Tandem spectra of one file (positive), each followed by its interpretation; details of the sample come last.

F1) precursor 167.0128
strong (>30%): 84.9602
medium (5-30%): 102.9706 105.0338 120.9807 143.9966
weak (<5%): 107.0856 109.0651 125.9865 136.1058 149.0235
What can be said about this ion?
Reads as inorganic or metal-containing ion. A better scan would help confirm this. Estimated probability 0.78. Retention time: 2.1 min.

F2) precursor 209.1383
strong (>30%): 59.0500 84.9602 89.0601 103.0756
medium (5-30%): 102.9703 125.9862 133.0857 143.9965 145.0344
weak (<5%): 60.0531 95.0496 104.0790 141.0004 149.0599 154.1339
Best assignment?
[M+H]+ of C9H20O5, probably COCCOCCOCCOCCO. Likely class: Organooxygen compounds. A better scan would help confirm this. Estimated probability 0.78. Retention time: 2.1 min.
Annotated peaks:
- 59.0500 C3H7O+
- 89.0601 C4H9O2+
- 95.0496 C6H7O+
- 103.0756 C5H11O2+
- 133.0857 C6H13O3+ (loss of C3H8O2)
Candidates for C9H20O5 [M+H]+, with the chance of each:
- COCCOCCOCCOCCO: 0.78
- other: 0.22

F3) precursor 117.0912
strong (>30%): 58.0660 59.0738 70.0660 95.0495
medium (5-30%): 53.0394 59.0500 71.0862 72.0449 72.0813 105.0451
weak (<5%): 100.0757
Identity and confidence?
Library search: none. No formula scored well. Losses from the precursor: CH2O2 to 71.0862. Low-mass fragments fit 72.0449 C3H6NO+. Retention time: 2.1 min.

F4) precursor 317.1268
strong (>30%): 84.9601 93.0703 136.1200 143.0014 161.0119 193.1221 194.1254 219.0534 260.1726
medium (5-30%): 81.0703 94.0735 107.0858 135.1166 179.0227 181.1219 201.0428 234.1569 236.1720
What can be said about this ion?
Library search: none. No formula scored well. Low-mass fragments fit 135.1166 C10H15+, 107.0858 C8H11+, 93.0703 C7H9+, 81.0703 C6H9+. Retention time: 2.1 min.

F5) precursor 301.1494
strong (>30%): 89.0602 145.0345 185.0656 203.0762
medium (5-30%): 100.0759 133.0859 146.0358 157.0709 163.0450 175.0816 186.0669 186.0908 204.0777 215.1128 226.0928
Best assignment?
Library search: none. No formula scored well. Low-mass fragments fit 133.0859 C6H13O3+, 100.0759 C5H10NO+. Retention time: 2.1 min.

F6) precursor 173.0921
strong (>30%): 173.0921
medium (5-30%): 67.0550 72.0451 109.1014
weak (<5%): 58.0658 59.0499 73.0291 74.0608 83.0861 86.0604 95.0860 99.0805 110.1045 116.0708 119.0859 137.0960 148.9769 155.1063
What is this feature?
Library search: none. No formula scored well. Low-mass fragments fit 137.0960 C9H13O+, 119.0859 C9H11+, 116.0708 C5H10NO2+, 109.1014 C8H13+, 99.0805 C6H11O+, 86.0604 C4H8NO+. Retention time: 2.1 min.

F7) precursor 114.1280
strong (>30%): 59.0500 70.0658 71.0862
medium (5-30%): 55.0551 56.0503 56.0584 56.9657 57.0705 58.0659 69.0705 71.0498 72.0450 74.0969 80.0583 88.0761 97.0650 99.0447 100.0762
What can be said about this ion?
Ion C7H16N+, likely [M+H]+ of C7H15N; structure open. A better scan would help confirm this. Estimated probability 0.86. Retention time: 2.1 min.
Annotated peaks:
- 55.0551 C4H7+ (loss of C3H9N)
- 56.0503 C3H6N+ (loss of C4H10)
- 57.0705 C4H9+ (loss of C3H7N)
- 58.0659 C3H8N+ (loss of C4H8)
- 69.0705 C5H9+ (loss of C2H7N)
- 70.0658 C4H8N+ (loss of C3H8)
- 71.0862 C5H11+ (loss of C2H5N)
- 74.0969 C4H12N+ (loss of C3H4)
Candidates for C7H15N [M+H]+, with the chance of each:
- Azocane, C1CCCNCCC1: 0.10
- 2,6-Dimethylpiperidine, CC1CCCC(C)N1: 0.04
- 2-ethylpiperidine, CCC1CCCCN1: 0.04
- 2,4-dimethylpiperidine, CC1CCNC(C)C1: 0.03
- other: 0.79

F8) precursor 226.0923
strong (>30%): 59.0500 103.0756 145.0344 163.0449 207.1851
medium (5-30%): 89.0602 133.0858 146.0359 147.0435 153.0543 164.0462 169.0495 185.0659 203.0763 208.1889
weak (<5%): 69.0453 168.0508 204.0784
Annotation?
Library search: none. No formula scored well. Retention time: 2.2 min.

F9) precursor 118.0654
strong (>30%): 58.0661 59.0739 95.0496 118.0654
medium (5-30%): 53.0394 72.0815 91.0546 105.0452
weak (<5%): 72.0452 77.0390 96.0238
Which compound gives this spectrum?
Best ion formula, uncertain: C8H8N+. This spectrum alone may not be enough to confirm it. Retention time: 2.2 min.

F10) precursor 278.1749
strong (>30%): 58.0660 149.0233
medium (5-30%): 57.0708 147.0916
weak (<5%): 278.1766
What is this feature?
Best ion formula, uncertain: C16H24NO3+. This spectrum alone may not be enough to confirm it. Estimated probability 0.82. Retention time: 2.2 min.
Annotated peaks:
- 57.0708 C4H9+
- 58.0660 C3H8N+
- 149.0233 C8H5O3+
- 278.1766 precursor

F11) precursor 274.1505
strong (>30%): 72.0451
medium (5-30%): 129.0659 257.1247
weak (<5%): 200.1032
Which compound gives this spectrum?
Best ion formula, uncertain: C10H20N5O4+. Estimated probability 0.66. Retention time: 2.2 min.
Annotated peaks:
- 72.0451 C3H6NO+
- 129.0659 C5H9N2O2+
- 200.1032 C8H14N3O3+ (loss of C2H6N2O)
- 257.1247 C10H17N4O4+ (loss of NH3)
Candidates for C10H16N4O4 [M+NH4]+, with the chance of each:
- CN1C(=O)N(C)C2OC3C(OC21)N(C)C(=O)N3C (in silico): 0.14
- other: 0.86

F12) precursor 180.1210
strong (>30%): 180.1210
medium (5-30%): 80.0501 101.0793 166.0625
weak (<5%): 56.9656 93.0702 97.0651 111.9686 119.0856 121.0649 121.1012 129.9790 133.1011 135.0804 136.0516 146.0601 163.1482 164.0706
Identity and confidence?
Best ion formula, uncertain: C10H15N2O+. What was isolated is the M+1 isotope of that ion. Retention time: 2.2 min.

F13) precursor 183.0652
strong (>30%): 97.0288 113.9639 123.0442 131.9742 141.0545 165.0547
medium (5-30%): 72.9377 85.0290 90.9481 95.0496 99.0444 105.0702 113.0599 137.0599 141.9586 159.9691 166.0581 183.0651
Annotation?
Ion C9H11O4+, likely [M+H]+ of C9H10O4; structure open. Estimated probability 0.86. Retention time: 2.2 min.
Annotated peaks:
- 85.0290 C4H5O2+ (loss of C5H6O2)
- 95.0496 C6H7O+ (loss of C3H4O3)
- 97.0288 C5H5O2+ (loss of C4H6O2)
- 99.0444 C5H7O2+ (loss of C4H4O2)
- 105.0702 C8H9+ (loss of CH2O4)
- 113.0599 C6H9O2+ (loss of C3H2O2)
- 123.0442 C7H7O2+ (loss of C2H4O2)
- 137.0599 C8H9O2+ (loss of CH2O2)
- 141.0545 C7H9O3+ (loss of C2H2O)
- 165.0547 C9H9O3+ (loss of H2O)
- 183.0651 precursor

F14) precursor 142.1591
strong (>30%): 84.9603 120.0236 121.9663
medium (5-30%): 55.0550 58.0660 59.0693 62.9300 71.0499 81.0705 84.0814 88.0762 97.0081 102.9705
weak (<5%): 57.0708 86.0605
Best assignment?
Best ion formula, uncertain: C9H20N+. This spectrum alone may not be enough to confirm it. Some main peaks are unassigned, so the spectrum may be mixed. Retention time: 2.2 min.

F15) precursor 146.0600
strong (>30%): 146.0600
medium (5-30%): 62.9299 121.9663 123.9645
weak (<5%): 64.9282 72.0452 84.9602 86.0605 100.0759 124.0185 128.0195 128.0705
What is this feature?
Best ion formula, uncertain: C9H8NO+. This ion alone may not settle the call. Retention time: 2.2 min.

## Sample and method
Source given for the study: Water
This injection: method: in-house method, reversed-phase LC-HRMS; material: river water passive sampler extract
Keywords: Network
